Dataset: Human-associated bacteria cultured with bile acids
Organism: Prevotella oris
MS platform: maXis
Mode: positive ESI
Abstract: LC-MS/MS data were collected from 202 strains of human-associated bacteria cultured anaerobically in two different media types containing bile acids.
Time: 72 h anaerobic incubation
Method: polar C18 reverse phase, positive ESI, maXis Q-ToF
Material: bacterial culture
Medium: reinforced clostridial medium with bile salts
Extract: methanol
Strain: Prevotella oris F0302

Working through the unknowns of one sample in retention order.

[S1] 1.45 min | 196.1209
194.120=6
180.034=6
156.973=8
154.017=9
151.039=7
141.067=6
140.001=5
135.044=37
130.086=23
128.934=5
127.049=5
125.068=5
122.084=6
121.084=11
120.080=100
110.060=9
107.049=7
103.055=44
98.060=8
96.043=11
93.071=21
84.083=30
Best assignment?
Small ions: 130.086 C6H12NO2+, 120.080 C8H10N+. Possible markers: 120.080 (phenylalanine immonium). No confident formula. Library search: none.

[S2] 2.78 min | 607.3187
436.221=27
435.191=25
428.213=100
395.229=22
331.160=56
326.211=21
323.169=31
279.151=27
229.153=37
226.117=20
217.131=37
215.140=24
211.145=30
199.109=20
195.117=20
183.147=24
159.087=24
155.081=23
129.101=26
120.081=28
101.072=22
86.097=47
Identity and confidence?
Small ions: 120.081 C8H10N+, 101.072 C4H9N2O+, 86.097 C5H12N+. Possible markers: 120.081 (phenylalanine immonium), 86.097 (leucine or isoleucine immonium). No confident formula. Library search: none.

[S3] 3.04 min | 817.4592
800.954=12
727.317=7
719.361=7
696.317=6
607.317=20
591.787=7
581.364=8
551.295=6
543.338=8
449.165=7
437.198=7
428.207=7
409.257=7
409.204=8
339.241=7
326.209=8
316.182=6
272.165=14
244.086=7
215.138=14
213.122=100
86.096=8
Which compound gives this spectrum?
Small ions: 86.096 C5H12N+. No confident formula. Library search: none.

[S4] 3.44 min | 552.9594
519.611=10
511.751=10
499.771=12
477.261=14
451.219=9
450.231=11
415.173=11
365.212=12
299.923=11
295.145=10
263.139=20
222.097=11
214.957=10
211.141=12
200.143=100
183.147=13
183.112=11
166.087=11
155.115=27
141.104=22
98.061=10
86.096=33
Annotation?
Small ions: 166.087 C9H12NO2+, 86.096 C5H12N+. Possible markers: 86.096 (leucine or isoleucine immonium). No confident formula. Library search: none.

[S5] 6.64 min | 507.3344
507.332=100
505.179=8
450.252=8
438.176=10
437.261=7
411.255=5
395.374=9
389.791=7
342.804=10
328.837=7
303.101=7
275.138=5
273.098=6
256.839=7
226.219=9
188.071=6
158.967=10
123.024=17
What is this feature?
Best ion formula, uncertain: C29H47O7+. A better scan would help confirm this.
